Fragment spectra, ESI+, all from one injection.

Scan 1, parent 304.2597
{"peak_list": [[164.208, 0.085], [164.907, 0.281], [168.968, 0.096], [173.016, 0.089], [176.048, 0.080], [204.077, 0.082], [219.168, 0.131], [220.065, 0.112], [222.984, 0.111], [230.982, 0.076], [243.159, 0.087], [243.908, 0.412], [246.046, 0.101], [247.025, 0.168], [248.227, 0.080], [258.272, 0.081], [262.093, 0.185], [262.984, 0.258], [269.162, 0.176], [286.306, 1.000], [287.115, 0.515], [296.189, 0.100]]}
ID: Tentative composition C18H35NNaO+. Another ion of the same compound would help confirm this. Much of the strong signal is not assigned to this ion. Retention 2059 s.

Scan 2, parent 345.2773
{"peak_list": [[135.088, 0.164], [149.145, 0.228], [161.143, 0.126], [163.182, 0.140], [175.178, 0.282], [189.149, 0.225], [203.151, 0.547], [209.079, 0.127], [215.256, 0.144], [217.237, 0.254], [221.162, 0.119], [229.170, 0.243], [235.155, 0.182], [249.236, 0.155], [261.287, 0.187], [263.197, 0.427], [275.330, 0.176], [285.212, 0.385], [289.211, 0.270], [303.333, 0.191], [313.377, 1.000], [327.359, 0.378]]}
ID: Tentative composition C23H37O2+. A better scan would help confirm this. Much of the strong signal is not assigned to this ion. Retention 2063 s.

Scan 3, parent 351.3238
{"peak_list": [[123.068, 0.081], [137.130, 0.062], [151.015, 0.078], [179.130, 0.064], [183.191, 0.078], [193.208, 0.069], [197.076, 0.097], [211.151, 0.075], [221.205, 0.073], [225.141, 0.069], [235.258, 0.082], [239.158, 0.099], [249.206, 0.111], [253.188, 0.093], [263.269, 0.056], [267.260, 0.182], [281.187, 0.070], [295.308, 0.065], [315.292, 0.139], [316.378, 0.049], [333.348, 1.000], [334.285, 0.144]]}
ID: Composition C23H43O2+; not identified further. A better scan would help confirm this. Much of the strong signal is not assigned to this ion. Retention 2064 s.

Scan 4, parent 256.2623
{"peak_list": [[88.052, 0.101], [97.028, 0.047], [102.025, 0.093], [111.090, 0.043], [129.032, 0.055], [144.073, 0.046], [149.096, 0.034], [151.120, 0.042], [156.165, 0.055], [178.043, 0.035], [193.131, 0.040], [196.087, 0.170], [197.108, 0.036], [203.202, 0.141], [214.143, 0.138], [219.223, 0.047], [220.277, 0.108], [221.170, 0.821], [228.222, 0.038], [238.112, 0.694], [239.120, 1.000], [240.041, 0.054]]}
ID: Tentative composition C16H34NO+. A better scan would help confirm this. Much of the strong signal is not assigned to this ion. Retention 2066 s.

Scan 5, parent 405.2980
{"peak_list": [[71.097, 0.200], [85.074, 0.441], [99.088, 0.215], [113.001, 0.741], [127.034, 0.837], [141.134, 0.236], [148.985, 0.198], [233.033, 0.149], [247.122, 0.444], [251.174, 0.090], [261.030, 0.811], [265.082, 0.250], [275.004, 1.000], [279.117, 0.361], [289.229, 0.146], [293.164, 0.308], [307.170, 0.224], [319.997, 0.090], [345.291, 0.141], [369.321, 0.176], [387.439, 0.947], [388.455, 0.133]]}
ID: Tentative composition C25H41O4+. A better scan would help confirm this. Much of the strong signal is not assigned to this ion. Retention 2069 s.

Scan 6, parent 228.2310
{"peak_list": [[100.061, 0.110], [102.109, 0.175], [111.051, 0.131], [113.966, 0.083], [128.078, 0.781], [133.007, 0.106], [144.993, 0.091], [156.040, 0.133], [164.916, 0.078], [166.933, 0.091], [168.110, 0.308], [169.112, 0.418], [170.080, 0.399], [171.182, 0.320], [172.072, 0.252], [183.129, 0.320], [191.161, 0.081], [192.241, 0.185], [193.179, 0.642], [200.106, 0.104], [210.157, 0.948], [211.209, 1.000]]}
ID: Tentative composition C14H30NO+. Much of the strong signal is not assigned to this ion. Retention 2075 s.

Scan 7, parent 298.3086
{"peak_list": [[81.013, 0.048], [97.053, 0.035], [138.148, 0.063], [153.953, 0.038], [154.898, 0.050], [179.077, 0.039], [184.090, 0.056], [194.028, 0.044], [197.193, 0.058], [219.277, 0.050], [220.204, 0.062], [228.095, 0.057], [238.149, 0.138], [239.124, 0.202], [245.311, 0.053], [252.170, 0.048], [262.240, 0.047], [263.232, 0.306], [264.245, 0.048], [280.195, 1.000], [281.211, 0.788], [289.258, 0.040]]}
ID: Tentative composition C19H40NO+. Retention 2077 s.

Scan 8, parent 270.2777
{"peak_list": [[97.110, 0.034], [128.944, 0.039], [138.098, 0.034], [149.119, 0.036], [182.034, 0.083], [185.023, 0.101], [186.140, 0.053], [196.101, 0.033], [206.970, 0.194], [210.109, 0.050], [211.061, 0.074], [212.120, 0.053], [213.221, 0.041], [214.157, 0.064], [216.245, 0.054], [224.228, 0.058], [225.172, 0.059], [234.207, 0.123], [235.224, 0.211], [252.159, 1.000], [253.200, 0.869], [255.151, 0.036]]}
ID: Tentative composition C17H36NO+. A better scan would help confirm this. Much of the strong signal is not assigned to this ion. Retention 2082 s.

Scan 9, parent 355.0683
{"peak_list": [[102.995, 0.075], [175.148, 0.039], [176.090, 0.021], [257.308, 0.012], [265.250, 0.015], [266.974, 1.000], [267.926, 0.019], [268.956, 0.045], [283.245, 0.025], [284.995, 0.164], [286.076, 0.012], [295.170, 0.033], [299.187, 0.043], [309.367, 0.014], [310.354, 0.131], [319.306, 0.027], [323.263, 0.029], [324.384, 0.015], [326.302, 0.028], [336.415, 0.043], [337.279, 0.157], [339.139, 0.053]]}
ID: Likely siloxane background ion. A better scan would help confirm this. (p = 0.93). Retention 2084 s.

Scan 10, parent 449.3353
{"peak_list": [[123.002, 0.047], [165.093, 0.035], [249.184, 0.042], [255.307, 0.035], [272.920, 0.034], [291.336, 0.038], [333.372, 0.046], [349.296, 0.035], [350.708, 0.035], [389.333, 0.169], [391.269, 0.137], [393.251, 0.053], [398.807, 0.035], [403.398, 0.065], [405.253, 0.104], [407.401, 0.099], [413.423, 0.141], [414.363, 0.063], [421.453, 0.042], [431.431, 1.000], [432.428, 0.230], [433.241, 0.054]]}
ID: Tentative composition C26H45N2O4+. A better scan would help confirm this. Retention 2086 s.

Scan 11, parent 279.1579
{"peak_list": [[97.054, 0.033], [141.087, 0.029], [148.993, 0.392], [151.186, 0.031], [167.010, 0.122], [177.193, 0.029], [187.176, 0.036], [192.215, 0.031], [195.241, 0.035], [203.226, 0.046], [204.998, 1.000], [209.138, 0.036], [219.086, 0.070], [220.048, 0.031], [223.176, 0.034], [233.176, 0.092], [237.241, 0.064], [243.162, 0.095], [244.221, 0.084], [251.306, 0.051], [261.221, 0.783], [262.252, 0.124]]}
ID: Composition C16H23O4+; not identified further. A better scan would help confirm this. Much of the strong signal is not assigned to this ion. Retention 2090 s.

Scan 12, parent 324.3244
{"peak_list": [[95.085, 0.072, "C7H11+"], [97.101, 0.108, "C7H13+"], [100.075, 0.041, "C5H10NO+"], [109.101, 0.061, "C8H13+"], [111.080, 0.033, "C7H11O+"], [111.116, 0.074, "C8H15+"], [114.091, 0.073, "C6H12NO+"], [121.101, 0.055, "C9H13+"], [123.116, 0.042, "C9H15+"], [125.096, 0.034, "C8H13O+"], [125.132, 0.032, "C9H17+"], [128.107, 0.067, "C7H14NO+"], [135.116, 0.080, "C10H15+"], [139.111, 0.035, "C9H15O+"], [142.122, 0.049, "C8H16NO+"], [149.132, 0.079, "C11H17+"], [156.138, 0.037, "C9H18NO+"], [163.148, 0.050, "C12H19+"], [184.169, 0.034, "C11H22NO+"], [289.288, 0.240, "C21H37+ (loss of H2O + NH3)"], [307.299, 0.245, "C21H39O+ (loss of NH3)"], [324.325, 1.000, "C21H42NO+ (precursor)"]]}
ID: Ion C21H42NO+, likely [M+H]+ of C21H41NO; structure open. Class: Fatty Acyls. (p = 0.94). Retention 2094 s.

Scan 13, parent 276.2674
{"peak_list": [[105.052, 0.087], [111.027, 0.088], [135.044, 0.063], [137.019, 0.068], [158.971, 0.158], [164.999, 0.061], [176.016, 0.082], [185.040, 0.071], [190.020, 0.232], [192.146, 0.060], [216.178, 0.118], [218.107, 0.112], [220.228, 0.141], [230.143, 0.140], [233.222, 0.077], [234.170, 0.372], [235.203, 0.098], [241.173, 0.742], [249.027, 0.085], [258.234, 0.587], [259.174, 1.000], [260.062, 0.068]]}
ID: Tentative composition C19H34N+. A better scan would help confirm this. Much of the strong signal is not assigned to this ion. Retention 2096 s.

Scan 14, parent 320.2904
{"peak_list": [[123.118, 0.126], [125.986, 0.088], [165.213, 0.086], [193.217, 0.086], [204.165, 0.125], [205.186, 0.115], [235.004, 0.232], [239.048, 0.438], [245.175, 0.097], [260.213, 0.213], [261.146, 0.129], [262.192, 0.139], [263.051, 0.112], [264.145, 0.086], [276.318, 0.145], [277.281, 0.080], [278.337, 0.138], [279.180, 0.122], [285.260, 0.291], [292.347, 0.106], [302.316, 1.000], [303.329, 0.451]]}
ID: Tentative composition C19H39NNaO+. Another ion of the same compound would help confirm this. Much of the strong signal is not assigned to this ion. Retention 2103 s.

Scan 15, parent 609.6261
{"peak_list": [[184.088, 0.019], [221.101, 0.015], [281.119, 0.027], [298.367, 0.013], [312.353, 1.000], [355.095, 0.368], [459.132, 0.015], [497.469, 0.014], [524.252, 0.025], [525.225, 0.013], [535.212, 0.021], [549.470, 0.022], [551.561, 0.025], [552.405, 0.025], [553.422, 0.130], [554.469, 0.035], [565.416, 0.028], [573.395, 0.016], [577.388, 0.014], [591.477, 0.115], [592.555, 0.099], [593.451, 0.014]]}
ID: Likely siloxane background ion. A better scan would help confirm this. (p = 0.93). Retention 2123 s.

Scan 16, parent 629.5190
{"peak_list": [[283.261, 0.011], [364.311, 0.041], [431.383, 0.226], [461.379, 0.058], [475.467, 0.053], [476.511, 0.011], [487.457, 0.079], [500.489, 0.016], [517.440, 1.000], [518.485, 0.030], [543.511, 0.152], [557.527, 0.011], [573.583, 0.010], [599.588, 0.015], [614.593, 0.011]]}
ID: Formula candidates: C39H69N2O4+ 0.08. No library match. Retention 2128 s.

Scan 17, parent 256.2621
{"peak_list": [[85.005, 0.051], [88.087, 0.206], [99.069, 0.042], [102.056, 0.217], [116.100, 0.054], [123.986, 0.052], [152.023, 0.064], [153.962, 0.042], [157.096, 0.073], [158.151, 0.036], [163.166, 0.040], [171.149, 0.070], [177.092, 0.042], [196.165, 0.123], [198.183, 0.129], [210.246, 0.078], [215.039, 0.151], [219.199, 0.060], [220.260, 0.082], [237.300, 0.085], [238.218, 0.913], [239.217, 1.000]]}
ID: Tentative composition C16H34NO+. A better scan would help confirm this. Much of the strong signal is not assigned to this ion. Retention 2130 s.

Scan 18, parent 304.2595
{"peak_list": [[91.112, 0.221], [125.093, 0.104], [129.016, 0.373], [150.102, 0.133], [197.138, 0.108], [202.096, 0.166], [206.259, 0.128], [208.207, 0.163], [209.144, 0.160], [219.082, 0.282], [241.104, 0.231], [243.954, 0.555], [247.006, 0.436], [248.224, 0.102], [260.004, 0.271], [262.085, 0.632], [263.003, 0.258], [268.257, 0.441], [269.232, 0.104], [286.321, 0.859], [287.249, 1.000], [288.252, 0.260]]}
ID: Composition C18H35NNaO+; not identified further. Another ion of the same compound would help confirm this. Much of the strong signal is not assigned to this ion. Retention 2133 s.

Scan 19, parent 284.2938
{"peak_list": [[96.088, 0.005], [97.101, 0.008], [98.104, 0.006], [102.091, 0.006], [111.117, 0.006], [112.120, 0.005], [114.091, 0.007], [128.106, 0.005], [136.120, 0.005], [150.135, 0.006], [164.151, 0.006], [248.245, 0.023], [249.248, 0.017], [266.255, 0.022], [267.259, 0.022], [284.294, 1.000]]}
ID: Tentative composition C18H38NO+. Retention 2134 s.

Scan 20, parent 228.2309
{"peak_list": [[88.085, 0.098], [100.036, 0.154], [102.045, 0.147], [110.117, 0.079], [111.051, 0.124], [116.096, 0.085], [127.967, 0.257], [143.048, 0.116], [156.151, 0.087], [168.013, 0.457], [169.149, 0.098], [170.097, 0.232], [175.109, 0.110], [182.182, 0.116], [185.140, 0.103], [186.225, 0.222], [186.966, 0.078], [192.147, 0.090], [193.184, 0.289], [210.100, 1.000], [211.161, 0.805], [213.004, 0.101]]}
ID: Tentative composition C14H30NO+. A better scan would help confirm this. Much of the strong signal is not assigned to this ion. Retention 2138 s.

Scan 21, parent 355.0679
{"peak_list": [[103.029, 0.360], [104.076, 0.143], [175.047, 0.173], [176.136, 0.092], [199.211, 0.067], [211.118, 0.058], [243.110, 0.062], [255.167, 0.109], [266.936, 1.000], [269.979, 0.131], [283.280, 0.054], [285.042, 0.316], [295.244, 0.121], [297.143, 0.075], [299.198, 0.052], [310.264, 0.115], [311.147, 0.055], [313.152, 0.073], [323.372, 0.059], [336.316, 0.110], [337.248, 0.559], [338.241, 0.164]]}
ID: Likely siloxane background ion. A better scan would help confirm this. (p = 0.93). Retention 2148 s.

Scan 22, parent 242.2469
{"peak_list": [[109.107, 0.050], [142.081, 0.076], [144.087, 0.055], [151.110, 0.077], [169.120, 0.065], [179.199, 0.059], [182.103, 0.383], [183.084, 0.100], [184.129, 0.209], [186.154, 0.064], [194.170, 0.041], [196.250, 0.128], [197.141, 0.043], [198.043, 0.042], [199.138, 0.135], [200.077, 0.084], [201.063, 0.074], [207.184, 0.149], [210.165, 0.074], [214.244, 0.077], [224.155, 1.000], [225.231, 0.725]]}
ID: Tentative composition C15H32NO+. A better scan would help confirm this. Much of the strong signal is not assigned to this ion. Retention 2149 s.

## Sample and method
Organism: Homo sapiens
Acquired on: LTQ Orbitrap Velos
Preparation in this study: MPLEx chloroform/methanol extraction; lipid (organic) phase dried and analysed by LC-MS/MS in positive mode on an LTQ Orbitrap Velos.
Material: Calu-3 2B4 cells
Method: lipidomics, positive mode
Time: 3 hours
Treatment: MERS-CoV delta35 mutant infection
Title: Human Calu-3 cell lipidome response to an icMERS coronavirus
